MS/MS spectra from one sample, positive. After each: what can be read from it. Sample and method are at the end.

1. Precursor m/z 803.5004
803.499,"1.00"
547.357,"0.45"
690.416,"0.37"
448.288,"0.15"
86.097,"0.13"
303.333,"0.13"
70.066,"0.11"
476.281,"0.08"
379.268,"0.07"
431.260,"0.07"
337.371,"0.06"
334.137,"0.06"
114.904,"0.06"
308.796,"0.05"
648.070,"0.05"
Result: Small ions: 86.097 C5H12N+, 70.066 C4H8N+. Observed at 379 s.

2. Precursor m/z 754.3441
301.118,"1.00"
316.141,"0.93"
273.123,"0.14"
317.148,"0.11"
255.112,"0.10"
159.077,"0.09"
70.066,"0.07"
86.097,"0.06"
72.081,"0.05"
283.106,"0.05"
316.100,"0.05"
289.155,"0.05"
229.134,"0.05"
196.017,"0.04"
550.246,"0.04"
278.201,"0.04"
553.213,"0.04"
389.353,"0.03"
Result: Small ions: 159.077 C6H11N2O3+, 86.097 C5H12N+, 72.081 C4H10N+, 70.066 C4H8N+. Observed at 401 s.

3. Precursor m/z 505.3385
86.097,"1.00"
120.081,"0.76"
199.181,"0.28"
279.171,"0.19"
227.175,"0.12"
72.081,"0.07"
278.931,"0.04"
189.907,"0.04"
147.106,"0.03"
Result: Tentatively CC(C)CC(N)C(=O)NC(CC(C)C)C(=O)NC(CC(C)C)C(=O)NC(Cc1ccccc1)C(=O)O or a related isomer (C27H44N4O5, [M+H]+). Class: Polypeptides. Observed at 388 s.
Chance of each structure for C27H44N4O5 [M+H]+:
  CC(C)CC(N)C(=O)NC(CC(C)C)C(=O)NC(CC(C)C)C(=O)NC(Cc1ccccc1)C(=O)O: 15%
  CCC(C)C(N)C(=O)NC(C(=O)NC(C(=O)NC(Cc1ccccc1)C(=O)O)C(C)CC)C(C)CC: 6%
  none of these: 79%
Peak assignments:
  279.171: C15H23N2O3+
  227.175: C12H23N2O2+
  199.181: C11H23N2O+
  120.081: C8H10N+
  86.097: C5H12N+
  72.081: C4H10N+

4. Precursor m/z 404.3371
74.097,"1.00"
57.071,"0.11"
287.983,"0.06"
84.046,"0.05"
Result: Tentative composition C22H46NO5+. Observed at 417 s.
Peak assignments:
  74.097: C4H12N+
  57.071: C4H9+

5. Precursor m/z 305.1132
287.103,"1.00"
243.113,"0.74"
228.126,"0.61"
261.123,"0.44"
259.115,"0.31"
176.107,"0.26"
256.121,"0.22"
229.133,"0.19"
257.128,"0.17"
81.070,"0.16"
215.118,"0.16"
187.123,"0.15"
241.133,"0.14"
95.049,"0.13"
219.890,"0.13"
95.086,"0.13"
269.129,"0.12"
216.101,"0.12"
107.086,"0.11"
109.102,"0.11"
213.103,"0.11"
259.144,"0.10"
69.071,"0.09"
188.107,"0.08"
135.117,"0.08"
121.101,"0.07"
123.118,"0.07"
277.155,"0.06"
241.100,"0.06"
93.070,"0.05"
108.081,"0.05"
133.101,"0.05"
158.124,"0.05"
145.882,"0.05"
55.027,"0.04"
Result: Ion C15H17N2O5+, likely [M+H]+ of C15H16N2O5; structure open. Observed at 397 s.
Peak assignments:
  287.103: C15H15N2O4+ loss of H2O
  261.123: C14H17N2O3+ loss of CO2
  243.113: C14H15N2O2+ loss of CH2O3
  215.118: C13H15N2O+ loss of C2H2O4
  213.103: C13H13N2O+ loss of C2H4O4
  188.107: C12H14NO+
  187.123: C12H15N2+
  176.107: C11H14NO+
  133.101: C10H13+
  121.101: C9H13+
  109.102: C8H13+
  108.081: C7H10N+
  107.086: C8H11+
  95.086: C7H11+
  95.049: C6H7O+
  93.070: C7H9+
  81.070: C6H9+
  69.071: C5H9+

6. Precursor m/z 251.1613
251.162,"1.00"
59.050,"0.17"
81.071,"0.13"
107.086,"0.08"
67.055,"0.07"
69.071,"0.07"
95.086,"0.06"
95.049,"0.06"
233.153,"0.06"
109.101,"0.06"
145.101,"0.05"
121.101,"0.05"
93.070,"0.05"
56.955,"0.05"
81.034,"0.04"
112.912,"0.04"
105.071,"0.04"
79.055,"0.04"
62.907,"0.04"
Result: Small ions: 109.101 C8H13+, 95.086 C7H11+, 81.071 C6H9+, 67.055 C5H7+. Observed at 391 s.

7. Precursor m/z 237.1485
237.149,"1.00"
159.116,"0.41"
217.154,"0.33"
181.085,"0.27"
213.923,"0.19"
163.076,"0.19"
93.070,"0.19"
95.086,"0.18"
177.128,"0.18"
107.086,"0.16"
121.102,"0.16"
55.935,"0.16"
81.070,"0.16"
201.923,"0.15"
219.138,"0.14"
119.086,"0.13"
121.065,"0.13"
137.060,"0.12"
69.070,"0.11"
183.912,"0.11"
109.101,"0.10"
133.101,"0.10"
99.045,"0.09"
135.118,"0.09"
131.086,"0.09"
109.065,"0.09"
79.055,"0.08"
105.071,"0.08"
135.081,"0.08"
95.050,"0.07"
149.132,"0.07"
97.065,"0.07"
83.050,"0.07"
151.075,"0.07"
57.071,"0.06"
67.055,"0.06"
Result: Ion C14H21O3+, likely [M+H]+ of C14H20O3; structure open. Observed at 423 s.
Peak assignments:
  237.149: precursor
  219.138: C14H19O2+ loss of H2O
  181.085: C10H13O3+ loss of C4H8
  177.128: C12H17O+ loss of C2H4O2
  163.076: C10H11O2+ loss of C4H10O
  159.116: C12H15+ loss of C2H6O3
  151.075: C9H11O2+ loss of C5H10O
  149.132: C11H17+ loss of C3H4O3
  137.060: C8H9O2+
  135.118: C10H15+
  135.081: C9H11O+
  133.101: C10H13+
  131.086: C10H11+
  121.102: C9H13+
  121.065: C8H9O+
  119.086: C9H11+
  109.101: C8H13+
  109.065: C7H9O+
  107.086: C8H11+
  105.071: C8H9+
  99.045: C5H7O2+
  97.065: C6H9O+
  95.086: C7H11+
  95.050: C6H7O+
  93.070: C7H9+
  83.050: C5H7O+
  81.070: C6H9+
  79.055: C6H7+
  69.070: C5H9+
  67.055: C5H7+
  57.071: C4H9+

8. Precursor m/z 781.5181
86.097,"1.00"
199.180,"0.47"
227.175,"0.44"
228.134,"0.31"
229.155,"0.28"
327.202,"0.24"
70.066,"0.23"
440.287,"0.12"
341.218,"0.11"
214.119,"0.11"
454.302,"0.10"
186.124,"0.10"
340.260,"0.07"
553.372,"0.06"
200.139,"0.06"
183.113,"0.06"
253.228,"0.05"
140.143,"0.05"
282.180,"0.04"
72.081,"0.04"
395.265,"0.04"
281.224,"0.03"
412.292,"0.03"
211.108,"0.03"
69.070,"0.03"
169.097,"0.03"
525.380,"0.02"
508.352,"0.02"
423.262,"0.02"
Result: Small ions: 86.097 C5H12N+, 70.066 C4H8N+. Observed at 379 s.

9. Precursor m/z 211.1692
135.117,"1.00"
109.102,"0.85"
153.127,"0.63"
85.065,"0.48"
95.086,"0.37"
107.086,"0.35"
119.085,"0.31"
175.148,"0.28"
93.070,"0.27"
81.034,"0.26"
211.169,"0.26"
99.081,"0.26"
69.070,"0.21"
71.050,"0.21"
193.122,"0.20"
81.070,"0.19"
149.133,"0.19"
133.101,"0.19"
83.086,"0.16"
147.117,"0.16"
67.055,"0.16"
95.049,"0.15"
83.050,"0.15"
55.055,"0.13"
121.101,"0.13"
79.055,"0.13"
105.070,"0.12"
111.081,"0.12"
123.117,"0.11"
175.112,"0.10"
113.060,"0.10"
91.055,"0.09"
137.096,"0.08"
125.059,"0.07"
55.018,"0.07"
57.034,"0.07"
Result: Ion C13H23O2+, likely [M+H]+ of C13H22O2; structure open. Observed at 419 s.
Peak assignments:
  211.169: precursor
  175.148: C13H19+ loss of 2 H2O
  153.127: C10H17O+ loss of C3H6O
  149.133: C11H17+ loss of C2H6O2
  147.117: C11H15+ loss of C2H8O2
  137.096: C9H13O+ loss of C4H10O
  135.117: C10H15+ loss of C3H8O2
  133.101: C10H13+ loss of C3H10O2
  125.059: C7H9O2+ loss of C6H14
  123.117: C9H15+ loss of C4H8O2
  121.101: C9H13+ loss of C4H10O2
  113.060: C6H9O2+ loss of C7H14
  111.081: C7H11O+
  109.102: C8H13+
  107.086: C8H11+
  105.070: C8H9+
  99.081: C6H11O+
  95.086: C7H11+
  95.049: C6H7O+
  93.070: C7H9+
  91.055: C7H7+
  85.065: C5H9O+
  83.086: C6H11+
  83.050: C5H7O+
  81.070: C6H9+
  81.034: C5H5O+
  79.055: C6H7+
  71.050: C4H7O+
  69.070: C5H9+
  67.055: C5H7+
  57.034: C3H5O+
  55.055: C4H7+
  55.018: C3H3O+

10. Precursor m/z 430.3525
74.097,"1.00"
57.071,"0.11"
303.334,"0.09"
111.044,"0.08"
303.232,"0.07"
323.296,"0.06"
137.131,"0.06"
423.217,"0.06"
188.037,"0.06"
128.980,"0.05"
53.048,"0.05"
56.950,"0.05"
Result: Tentative composition C24H48NO5+. Observed at 412 s.
Peak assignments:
  323.296: C21H39O2+
  111.044: C6H7O2+
  74.097: C4H12N+
  57.071: C4H9+

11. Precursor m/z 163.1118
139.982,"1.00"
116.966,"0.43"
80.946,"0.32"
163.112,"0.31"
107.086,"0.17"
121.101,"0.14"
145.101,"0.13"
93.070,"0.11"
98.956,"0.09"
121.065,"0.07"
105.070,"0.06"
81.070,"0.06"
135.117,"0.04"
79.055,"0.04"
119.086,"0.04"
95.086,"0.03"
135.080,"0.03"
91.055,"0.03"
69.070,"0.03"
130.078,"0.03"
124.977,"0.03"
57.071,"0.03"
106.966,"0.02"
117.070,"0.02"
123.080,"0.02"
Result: Tentative composition C11H15O+. Much of the strong signal is not assigned to this ion. Observed at 422 s.

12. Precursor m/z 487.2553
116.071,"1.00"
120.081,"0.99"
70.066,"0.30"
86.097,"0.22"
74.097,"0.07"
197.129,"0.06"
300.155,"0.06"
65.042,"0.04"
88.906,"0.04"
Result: Ion C25H35N4O6+, likely [M+H]+ of C25H34N4O6; structure open. Observed at 421 s.
Peak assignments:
  300.155: C13H22N3O5+
  197.129: C10H17N2O2+
  120.081: C8H10N+
  116.071: C5H10NO2+
  86.097: C5H12N+
  74.097: C4H12N+
  70.066: C4H8N+

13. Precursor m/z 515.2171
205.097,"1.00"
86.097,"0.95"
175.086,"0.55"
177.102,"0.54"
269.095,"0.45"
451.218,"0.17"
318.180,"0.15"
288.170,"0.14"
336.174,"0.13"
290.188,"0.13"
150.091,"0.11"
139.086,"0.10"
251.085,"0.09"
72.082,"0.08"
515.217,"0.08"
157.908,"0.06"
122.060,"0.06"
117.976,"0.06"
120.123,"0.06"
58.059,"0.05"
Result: Small ions: 150.091 C9H12NO+, 122.060 C7H8NO+, 86.097 C5H12N+. Observed at 405 s.

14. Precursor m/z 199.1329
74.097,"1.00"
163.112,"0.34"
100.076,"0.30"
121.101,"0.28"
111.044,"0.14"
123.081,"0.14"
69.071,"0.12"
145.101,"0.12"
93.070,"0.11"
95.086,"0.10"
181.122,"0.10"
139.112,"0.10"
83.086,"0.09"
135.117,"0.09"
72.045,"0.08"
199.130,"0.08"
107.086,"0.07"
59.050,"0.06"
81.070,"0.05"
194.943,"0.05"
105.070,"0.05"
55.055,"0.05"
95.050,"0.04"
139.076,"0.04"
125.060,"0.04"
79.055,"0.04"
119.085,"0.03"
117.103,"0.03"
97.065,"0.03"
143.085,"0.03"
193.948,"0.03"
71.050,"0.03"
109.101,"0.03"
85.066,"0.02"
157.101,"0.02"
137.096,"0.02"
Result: Ion C11H19O3+, likely [M+H]+ of C11H18O3; structure open. Observed at 421 s.
Peak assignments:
  181.122: C11H17O2+ loss of H2O
  163.112: C11H15O+ loss of 2 H2O
  145.101: C11H13+ loss of 3 H2O
  139.112: C9H15O+ loss of C2H4O2
  139.076: C8H11O2+ loss of C3H8O
  135.117: C10H15+ loss of CH2O2 + H2O
  123.081: C8H11O+ loss of C3H8O2
  121.101: C9H13+ loss of C2H6O3
  111.044: C6H7O2+ loss of C5H12O
  107.086: C8H11+ loss of C3H8O3
  105.070: C8H9+ loss of C3H10O3
  95.086: C7H11+
  95.050: C6H7O+
  93.070: C7H9+
  83.086: C6H11+
  81.070: C6H9+
  69.071: C5H9+
  59.050: C3H7O+
  55.055: C4H7+

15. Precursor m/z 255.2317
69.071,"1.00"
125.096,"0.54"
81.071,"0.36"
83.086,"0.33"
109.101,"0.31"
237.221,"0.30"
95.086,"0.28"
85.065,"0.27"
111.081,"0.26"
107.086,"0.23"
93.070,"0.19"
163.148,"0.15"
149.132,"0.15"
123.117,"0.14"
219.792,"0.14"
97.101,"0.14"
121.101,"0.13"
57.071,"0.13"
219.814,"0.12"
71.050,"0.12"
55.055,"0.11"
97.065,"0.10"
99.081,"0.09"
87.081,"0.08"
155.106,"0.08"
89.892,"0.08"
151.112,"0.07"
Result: Ion C16H31O2+, likely [M+H]+ of C16H30O2; structure open. Observed at 415 s.
Peak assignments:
  237.221: C16H29O+ loss of H2O
  155.106: C9H15O2+
  125.096: C8H13O+
  123.117: C9H15+
  121.101: C9H13+
  111.081: C7H11O+
  109.101: C8H13+
  107.086: C8H11+
  99.081: C6H11O+
  97.101: C7H13+
  97.065: C6H9O+
  95.086: C7H11+
  93.070: C7H9+
  87.081: C5H11O+
  85.065: C5H9O+
  83.086: C6H11+
  81.071: C6H9+
  71.050: C4H7O+
  69.071: C5H9+
  57.071: C4H9+
  55.055: C4H7+

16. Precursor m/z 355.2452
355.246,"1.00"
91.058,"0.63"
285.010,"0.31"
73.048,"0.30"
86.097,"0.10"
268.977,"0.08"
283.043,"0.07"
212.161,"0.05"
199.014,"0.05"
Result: Reads as siloxane background ion. Observed at 413 s.

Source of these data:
Sample origin: Leptolyngbya boryana PCC 6306
Instrument: Q Exactive HF
This injection: setting: shaking flask culture; extract: solid phase extraction; material: culture supernatant
Data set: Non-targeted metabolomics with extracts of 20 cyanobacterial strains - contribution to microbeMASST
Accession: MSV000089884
